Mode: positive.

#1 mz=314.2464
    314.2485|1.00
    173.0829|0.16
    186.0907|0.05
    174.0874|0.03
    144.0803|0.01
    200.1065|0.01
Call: Tentatively 3-methyl-2-undecyl-1H-quinolin-4-one, CCCCCCCCCCCc1[nH]c2ccccc2c(=O)c1C or a related isomer (C21H31NO, [M+H]+). Class: Quinolines and derivatives. Estimated probability 0.60. Retention time: 13.2 min.
Fragment ions: m/z 144.0803 C10H10N+; m/z 173.0829 C11H11NO+•; m/z 186.0907 C12H12NO+; m/z 200.1065 C13H14NO+; m/z 314.2485 C21H32NO+ precursor
Candidates for C21H31NO [M+H]+, with the chance of each: 60% 3-methyl-2-undecyl-1H-quinolin-4-one, CCCCCCCCCCCc1[nH]c2ccccc2c(=O)c1C; 12% 1-methyl-2-undecylquinolin-4-one, CCCCCCCCCCCc1cc(=O)c2ccccc2n1C; 28% none of these

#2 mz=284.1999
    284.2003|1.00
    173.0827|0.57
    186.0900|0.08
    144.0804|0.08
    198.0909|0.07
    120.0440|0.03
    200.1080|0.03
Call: Tentatively 3-methyl-2-[(E)-non-2-enyl]-1H-quinolin-4-one, CCCCCCC=CCc1[nH]c2ccccc2c(=O)c1C (C19H25NO, [M+H]+). Class: Quinolines and derivatives. Estimated probability 0.59. Retention time: 13.2 min.
Fragment ions: m/z 120.0440 C7H6NO+; m/z 144.0804 C10H10N+; m/z 173.0827 C11H11NO+•; m/z 186.0900 C12H12NO+; m/z 198.0909 C13H12NO+; m/z 284.2003 C19H26NO+ precursor
Candidates for C19H25NO [M+H]+, with the chance of each: 59% 3-methyl-2-[(E)-non-2-enyl]-1H-quinolin-4-one, CCCCCCC=CCc1[nH]c2ccccc2c(=O)c1C; 6% 2-methyl-3-[(Z)-non-2-enyl]-1H-quinolin-4-one, CCCCCCC=CCc1c(C)[nH]c2ccccc2c1=O; 35% none of these

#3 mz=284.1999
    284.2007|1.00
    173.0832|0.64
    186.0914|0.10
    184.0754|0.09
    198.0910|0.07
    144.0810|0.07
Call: Tentatively 3-methyl-2-[(E)-non-2-enyl]-1H-quinolin-4-one, CCCCCCC=CCc1[nH]c2ccccc2c(=O)c1C (C19H25NO, [M+H]+). Class: Quinolines and derivatives. Estimated probability 0.60. Retention time: 13.5 min.
Fragment ions: m/z 144.0810 C10H10N+; m/z 173.0832 C11H11NO+•; m/z 184.0754 C12H10NO+; m/z 186.0914 C12H12NO+; m/z 198.0910 C13H12NO+; m/z 284.2007 C19H26NO+ precursor
Candidates for C19H25NO [M+H]+, with the chance of each: 60% 3-methyl-2-[(E)-non-2-enyl]-1H-quinolin-4-one, CCCCCCC=CCc1[nH]c2ccccc2c(=O)c1C; 6% 2-methyl-3-[(Z)-non-2-enyl]-1H-quinolin-4-one, CCCCCCC=CCc1c(C)[nH]c2ccccc2c1=O; 34% none of these

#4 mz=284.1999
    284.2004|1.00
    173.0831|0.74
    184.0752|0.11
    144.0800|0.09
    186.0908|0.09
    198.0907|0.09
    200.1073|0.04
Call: Tentatively 3-methyl-2-[(E)-non-2-enyl]-1H-quinolin-4-one, CCCCCCC=CCc1[nH]c2ccccc2c(=O)c1C (C19H25NO, [M+H]+). Class: Quinolines and derivatives. Estimated probability 0.61. Retention time: 13.5 min.
Fragment ions: m/z 144.0800 C10H10N+; m/z 173.0831 C11H11NO+•; m/z 184.0752 C12H10NO+; m/z 186.0908 C12H12NO+; m/z 198.0907 C13H12NO+; m/z 200.1073 C13H14NO+; m/z 284.2004 C19H26NO+ precursor
Candidates for C19H25NO [M+H]+, with the chance of each: 61% 3-methyl-2-[(E)-non-2-enyl]-1H-quinolin-4-one, CCCCCCC=CCc1[nH]c2ccccc2c(=O)c1C; 6% 2-methyl-3-[(Z)-non-2-enyl]-1H-quinolin-4-one, CCCCCCC=CCc1c(C)[nH]c2ccccc2c1=O; 33% none of these

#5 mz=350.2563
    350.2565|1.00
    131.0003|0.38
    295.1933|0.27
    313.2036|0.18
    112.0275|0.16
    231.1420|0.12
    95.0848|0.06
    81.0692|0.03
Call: Low-mass fragments fit 95.0848 C7H11+, 81.0692 C6H9+. Formula: undetermined. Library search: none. Retention time: 14.7 min.

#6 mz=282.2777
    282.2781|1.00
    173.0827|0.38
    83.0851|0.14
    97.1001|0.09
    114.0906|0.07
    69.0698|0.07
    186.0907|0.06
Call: Ion formula C18H36NO+; adduct and structure open. Retention time: 14.9 min.

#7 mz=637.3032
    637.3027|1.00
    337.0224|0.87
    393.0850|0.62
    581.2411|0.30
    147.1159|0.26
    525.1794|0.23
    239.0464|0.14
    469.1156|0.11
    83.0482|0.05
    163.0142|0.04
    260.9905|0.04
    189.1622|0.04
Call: Tentatively CC(C)(C)c1ccc(OP2(=O)OCC3(CO2)COP(=O)(Oc2ccc(C(C)(C)C)cc2C(C)(C)C)OC3)c(C(C)(C)C)c1 (C33H50O8P2, [M+H]+). Estimated probability 0.63. Retention time: 15.7 min.
Fragment ions: m/z 83.0482 C5H7O+; m/z 147.1159 C11H15+; m/z 163.0142 C5H8O4P+; m/z 189.1622 C14H21+; m/z 239.0464 C11H12O4P+; m/z 260.9905 C5H11O8P2+; m/z 337.0224 C11H15O8P2+; m/z 393.0850 C15H23O8P2+; m/z 469.1156 C21H27O8P2+; m/z 525.1794 C25H35O8P2+; m/z 581.2411 C29H43O8P2+; m/z 637.3027 C33H51O8P2+ precursor
Candidates for C33H50O8P2 [M+H]+, with the chance of each: 63% CC(C)(C)c1ccc(OP2(=O)OCC3(CO2)COP(=O)(Oc2ccc(C(C)(C)C)cc2C(C)(C)C)OC3)c(C(C)(C)C)c1; 37% none of these

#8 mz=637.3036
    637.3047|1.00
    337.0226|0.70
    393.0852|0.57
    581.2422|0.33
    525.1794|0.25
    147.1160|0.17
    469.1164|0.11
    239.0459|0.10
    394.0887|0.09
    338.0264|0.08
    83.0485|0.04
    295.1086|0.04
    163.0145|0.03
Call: Ion formula probably C33H51O8P2+. Estimated probability 0.58. Retention time: 15.7 min.
Fragment ions: m/z 83.0485 C5H7O+; m/z 147.1160 C11H15+; m/z 163.0145 C5H8O4P+; m/z 239.0459 C11H12O4P+; m/z 295.1086 C15H20O4P+; m/z 337.0226 C11H15O8P2+; m/z 393.0852 C15H23O8P2+; m/z 469.1164 C21H27O8P2+; m/z 525.1794 C25H35O8P2+; m/z 581.2422 C29H43O8P2+; m/z 637.3047 C33H51O8P2+ precursor
Candidates for C33H50O8P2 [M+H]+, with the chance of each: 47% CC(C)(C)c1ccc(OP2(=O)OCC3(CO2)COP(=O)(Oc2ccc(C(C)(C)C)cc2C(C)(C)C)OC3)c(C(C)(C)C)c1; 53% none of these

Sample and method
Sample origin: Burkholderia ambifaria
Acquired on: impact II
Extract: ethyl acetate
Strain: HI4274
Medium: LB
Time: 48 h
Study: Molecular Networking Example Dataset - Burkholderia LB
Tags: Burkholderia, ornibactin
